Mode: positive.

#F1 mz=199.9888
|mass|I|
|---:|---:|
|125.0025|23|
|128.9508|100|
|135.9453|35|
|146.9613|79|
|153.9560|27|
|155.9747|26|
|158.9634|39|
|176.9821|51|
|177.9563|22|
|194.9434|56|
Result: Likely inorganic or metal-containing ion. Retention time: 107 s.

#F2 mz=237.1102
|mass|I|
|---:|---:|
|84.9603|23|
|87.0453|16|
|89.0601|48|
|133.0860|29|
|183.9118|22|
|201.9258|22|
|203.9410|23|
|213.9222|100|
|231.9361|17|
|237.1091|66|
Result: Fragments with one fitting formula: 133.0860 C6H13O3+, 89.0601 C4H9O2+. Commonly read as 133.0860 (polyethylene glycol unit), 89.0601 (polyethylene glycol unit), though other structures fit. Formula: undetermined. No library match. Retention time: 108 s.

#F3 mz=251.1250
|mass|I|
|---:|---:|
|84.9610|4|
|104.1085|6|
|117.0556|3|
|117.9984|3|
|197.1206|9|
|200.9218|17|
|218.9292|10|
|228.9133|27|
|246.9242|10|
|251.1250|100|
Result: Tentative composition C12H20NaO4+. A better scan would help confirm this. Retention time: 108 s.

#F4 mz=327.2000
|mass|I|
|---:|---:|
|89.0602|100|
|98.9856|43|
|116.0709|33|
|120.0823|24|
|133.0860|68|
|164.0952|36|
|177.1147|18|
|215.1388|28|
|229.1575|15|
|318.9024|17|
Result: Fragments with one fitting formula: 133.0860 C6H13O3+, 116.0709 C5H10NO2+, 89.0602 C4H9O2+. Commonly read as 133.0860 (polyethylene glycol unit), 89.0602 (polyethylene glycol unit), though other structures fit. Formula: undetermined. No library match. Retention time: 109 s.

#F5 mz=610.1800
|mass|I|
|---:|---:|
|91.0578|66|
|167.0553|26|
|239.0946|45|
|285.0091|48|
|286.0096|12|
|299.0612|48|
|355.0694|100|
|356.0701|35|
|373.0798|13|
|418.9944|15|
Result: Likely siloxane background ion. Retention time: 110 s.

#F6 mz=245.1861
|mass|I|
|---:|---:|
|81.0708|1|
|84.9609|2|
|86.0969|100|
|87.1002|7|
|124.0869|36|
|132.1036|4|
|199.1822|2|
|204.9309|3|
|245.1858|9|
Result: [M+H]+ of C12H24N2O3; a weak lead is Leucylleucine, CC(C)CC(N)C(=O)NC(CC(C)C)C(=O)O or something close to it. Likely class: Carboxylic acids and derivatives. Retention time: 110 s.
Possible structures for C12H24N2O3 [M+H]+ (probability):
  Leucylleucine, CC(C)CC(N)C(=O)NC(CC(C)C)C(=O)O (52%)
  H-Leu-Ile-OH, CCC(C)C(NC(=O)C(N)CC(C)C)C(=O)O (5%)
  H-Ile-Leu-OH, CCC(C)C(N)C(=O)NC(CC(C)C)C(=O)O (4%)
  Isoleucylisoleucine, CCC(C)C(N)C(=O)NC(C(=O)O)C(C)CC (3%)
  not listed (36%)

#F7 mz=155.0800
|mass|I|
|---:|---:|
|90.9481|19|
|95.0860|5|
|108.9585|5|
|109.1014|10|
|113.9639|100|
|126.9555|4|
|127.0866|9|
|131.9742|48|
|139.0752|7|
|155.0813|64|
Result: Fragments with one fitting formula: 127.0866 C6H11N2O+. Formula: undetermined. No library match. Retention time: 110 s.

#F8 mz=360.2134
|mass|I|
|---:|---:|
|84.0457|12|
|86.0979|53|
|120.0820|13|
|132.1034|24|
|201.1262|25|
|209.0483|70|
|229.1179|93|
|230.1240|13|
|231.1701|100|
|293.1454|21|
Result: Tentative composition C16H30N3O6+. A better scan would help confirm this. Retention time: 119 s.

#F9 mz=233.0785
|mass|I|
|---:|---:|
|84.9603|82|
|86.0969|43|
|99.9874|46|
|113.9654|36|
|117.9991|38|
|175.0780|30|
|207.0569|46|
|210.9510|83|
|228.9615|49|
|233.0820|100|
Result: Fragments with one fitting formula: 86.0969 C5H12N+. Commonly read as 86.0969 (leucine or isoleucine immonium), though other structures fit. Formula: undetermined. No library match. Retention time: 120 s.

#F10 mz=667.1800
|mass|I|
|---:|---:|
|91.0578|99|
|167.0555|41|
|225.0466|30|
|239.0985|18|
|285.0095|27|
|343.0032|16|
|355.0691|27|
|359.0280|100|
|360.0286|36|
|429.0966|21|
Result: Likely siloxane background ion. Retention time: 120 s.

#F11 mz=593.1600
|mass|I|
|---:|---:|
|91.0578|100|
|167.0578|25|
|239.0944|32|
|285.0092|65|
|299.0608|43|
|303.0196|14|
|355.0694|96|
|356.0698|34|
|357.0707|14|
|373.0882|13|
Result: Likely siloxane background ion. Retention time: 125 s.

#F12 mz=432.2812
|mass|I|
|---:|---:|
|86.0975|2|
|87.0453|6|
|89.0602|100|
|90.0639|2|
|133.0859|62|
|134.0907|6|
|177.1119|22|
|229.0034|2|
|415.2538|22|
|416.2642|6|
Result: Likely Nonaethylene glycol, OCCOCCOCCOCCOCCOCCOCCOCCOCCO (C18H38O10, [M+NH4]+). Likely class: Organooxygen compounds. Retention time: 125 s.
Possible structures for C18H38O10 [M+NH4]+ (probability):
  Nonaethylene glycol, OCCOCCOCCOCCOCCOCCOCCOCCOCCO (87%)
  not listed (13%)

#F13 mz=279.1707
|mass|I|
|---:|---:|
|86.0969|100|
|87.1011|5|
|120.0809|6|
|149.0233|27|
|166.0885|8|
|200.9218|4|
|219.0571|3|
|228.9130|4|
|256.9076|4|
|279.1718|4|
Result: Likely formula C15H22N2O3 ([M+H]+, ion C15H23N2O3+). Likely class: Carboxylic acids and derivatives. A better scan would help confirm this. Retention time: 127 s.

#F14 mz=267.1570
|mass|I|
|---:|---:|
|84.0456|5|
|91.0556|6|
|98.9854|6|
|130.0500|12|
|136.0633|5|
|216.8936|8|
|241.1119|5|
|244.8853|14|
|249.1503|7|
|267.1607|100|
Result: Formula: undetermined. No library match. Retention time: 128 s.

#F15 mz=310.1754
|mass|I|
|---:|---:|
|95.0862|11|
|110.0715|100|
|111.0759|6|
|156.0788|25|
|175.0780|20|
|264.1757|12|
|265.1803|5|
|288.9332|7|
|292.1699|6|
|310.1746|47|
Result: Fragments: 110.0715 C5H8N3+, 95.0862 C7H11+. Likely formula C15H23N3O4 ([M+H]+, ion C15H24N3O4+). Retention time: 132 s.

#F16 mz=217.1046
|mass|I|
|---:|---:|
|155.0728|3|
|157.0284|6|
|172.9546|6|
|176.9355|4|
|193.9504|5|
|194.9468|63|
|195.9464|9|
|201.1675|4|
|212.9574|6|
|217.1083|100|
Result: Likely inorganic or metal-containing ion. Retention time: 132 s.

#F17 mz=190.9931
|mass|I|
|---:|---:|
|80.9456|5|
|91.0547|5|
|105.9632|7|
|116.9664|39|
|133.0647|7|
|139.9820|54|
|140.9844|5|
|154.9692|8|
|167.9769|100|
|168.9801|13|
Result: Likely inorganic or metal-containing ion. Retention time: 132 s.

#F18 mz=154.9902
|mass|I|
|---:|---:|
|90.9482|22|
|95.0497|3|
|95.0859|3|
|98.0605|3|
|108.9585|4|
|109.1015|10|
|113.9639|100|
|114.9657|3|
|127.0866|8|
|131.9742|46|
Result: Likely iron adduct ion: FeC4H7N2O+. Retention time: 133 s.

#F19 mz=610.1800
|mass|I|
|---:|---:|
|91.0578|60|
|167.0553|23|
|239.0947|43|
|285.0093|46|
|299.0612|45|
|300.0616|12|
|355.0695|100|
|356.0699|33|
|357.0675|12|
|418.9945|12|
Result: Likely siloxane background ion. Retention time: 134 s.

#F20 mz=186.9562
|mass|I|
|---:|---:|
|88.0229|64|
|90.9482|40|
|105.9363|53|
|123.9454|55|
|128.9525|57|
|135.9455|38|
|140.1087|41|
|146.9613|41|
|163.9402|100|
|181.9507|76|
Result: Likely iron adduct ion: FeC4H5NO4+. A better scan would help confirm this. Retention time: 134 s.

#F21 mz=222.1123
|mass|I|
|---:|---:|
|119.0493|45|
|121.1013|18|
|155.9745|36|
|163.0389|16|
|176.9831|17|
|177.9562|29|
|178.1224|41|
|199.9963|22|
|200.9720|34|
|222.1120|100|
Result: Neutral losses: CO2 to 178.1224, C3H9N to 163.0389. Ion formula C12H16NO3+; adduct and structure open. Retention time: 137 s.

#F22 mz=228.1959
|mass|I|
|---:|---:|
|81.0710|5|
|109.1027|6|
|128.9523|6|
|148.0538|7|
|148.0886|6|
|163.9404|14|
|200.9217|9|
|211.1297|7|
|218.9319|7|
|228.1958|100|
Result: Tentative composition C13H26NO2+. Retention time: 137 s.

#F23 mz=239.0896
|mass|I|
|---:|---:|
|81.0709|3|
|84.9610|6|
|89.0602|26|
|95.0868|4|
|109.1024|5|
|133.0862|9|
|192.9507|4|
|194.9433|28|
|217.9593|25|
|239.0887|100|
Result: Fragments with one fitting formula: 133.0862 C6H13O3+, 89.0602 C4H9O2+. Commonly read as 133.0862 (polyethylene glycol unit), 89.0602 (polyethylene glycol unit), though other structures fit. Formula: undetermined. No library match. Retention time: 137 s.

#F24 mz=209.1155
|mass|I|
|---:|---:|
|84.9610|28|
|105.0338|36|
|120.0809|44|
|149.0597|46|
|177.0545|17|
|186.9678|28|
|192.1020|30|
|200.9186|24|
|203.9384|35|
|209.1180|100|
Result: Formula: undetermined. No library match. Retention time: 137 s.

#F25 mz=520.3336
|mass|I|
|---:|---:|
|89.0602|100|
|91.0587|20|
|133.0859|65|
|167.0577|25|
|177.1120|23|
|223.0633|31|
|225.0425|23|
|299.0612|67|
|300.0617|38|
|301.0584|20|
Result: Main product ions: 133.0859 C6H13O3+, 89.0602 C4H9O2+. Tentative composition C22H50NO12+. Likely class: Organooxygen compounds. Retention time: 138 s.

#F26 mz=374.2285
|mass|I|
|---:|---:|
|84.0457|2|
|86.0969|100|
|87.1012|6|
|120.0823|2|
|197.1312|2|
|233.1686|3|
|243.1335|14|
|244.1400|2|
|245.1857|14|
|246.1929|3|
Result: Neutral losses: C5H7NO3 to 245.1857. Peaks explained: 245.1857 C12H25N2O3+, 243.1335 C11H19N2O4+, 86.0969 C5H12N+. [M+H]+ of C17H31N3O6; a weak lead is CC(C)CC(NC(=O)C(CC(C)C)NC(=O)CCC(N)C(=O)O)C(=O)O or something close to it. Likely class: Carboxylic acids and derivatives. Retention time: 140 s.
Possible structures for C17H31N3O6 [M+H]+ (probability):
  CC(C)CC(NC(=O)C(CC(C)C)NC(=O)CCC(N)C(=O)O)C(=O)O (41%)
  CCCCC(NC(=O)C(CC(C)C)NC(=O)CCC(N)C(=O)O)C(=O)O (4%)
  not listed (55%)

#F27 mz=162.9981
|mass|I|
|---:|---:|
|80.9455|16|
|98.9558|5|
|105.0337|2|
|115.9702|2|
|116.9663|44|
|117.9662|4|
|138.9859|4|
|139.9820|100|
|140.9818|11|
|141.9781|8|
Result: Likely inorganic or metal-containing ion. Retention time: 141 s.

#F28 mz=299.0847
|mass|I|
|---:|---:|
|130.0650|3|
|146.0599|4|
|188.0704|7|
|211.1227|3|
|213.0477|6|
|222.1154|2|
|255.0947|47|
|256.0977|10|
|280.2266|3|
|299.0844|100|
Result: Neutral losses: CO2 to 255.0947. Tentative composition C16H15N2O2S+. A better scan would help confirm this. Retention time: 141 s.

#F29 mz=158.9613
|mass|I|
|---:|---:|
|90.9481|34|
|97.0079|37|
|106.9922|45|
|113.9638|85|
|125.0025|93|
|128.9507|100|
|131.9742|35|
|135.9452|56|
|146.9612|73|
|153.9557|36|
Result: Likely inorganic or metal-containing ion. Retention time: 141 s.

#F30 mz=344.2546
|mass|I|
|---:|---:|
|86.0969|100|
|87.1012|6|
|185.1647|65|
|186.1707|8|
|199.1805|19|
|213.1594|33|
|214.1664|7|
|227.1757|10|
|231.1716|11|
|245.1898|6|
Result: Fragment formulas: 185.1647 C10H21N2O+, 86.0969 C5H12N+. [M+H]+ of C17H33N3O4; a weak lead is Val-Leu-Ile, CCC(C)C(NC(=O)C(CC(C)C)NC(=O)C(N)C(C)C)C(=O)O or something close to it. Likely class: Polypeptides. Retention time: 142 s.

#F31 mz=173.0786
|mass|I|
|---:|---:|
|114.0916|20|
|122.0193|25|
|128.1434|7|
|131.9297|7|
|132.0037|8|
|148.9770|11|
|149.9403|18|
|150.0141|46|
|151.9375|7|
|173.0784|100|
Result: Tentative composition C6H14NaO4+. The call may need more than this one scan. Some main peaks are unassigned, so the spectrum may be mixed. Retention time: 143 s.

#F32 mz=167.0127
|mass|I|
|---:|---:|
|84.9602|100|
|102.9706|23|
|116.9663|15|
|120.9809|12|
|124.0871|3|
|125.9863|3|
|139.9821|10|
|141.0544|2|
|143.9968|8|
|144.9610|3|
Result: Likely inorganic or metal-containing ion. Retention time: 144 s.

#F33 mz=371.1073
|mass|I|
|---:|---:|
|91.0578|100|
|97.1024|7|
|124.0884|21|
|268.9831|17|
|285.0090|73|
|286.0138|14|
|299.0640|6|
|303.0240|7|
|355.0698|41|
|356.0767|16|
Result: Likely siloxane background ion. Retention time: 145 s.

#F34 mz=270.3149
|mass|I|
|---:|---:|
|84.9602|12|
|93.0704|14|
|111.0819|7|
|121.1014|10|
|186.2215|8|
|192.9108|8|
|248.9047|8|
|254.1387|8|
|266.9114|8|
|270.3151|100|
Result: Tentative composition C18H40N+. Retention time: 149 s.

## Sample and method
Source given for the study: Homo sapiens
Acquired on: Q Exactive
Preparation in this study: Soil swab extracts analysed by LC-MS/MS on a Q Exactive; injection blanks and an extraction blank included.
Time: 4 days since placement
Treatment: corpse decomposition
Health: pre rupture
Setting: pine forest
Material: soil beneath corpse left hip
Title: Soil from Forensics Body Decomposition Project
Tags: Corpse, Swab, Decomposition
MassIVE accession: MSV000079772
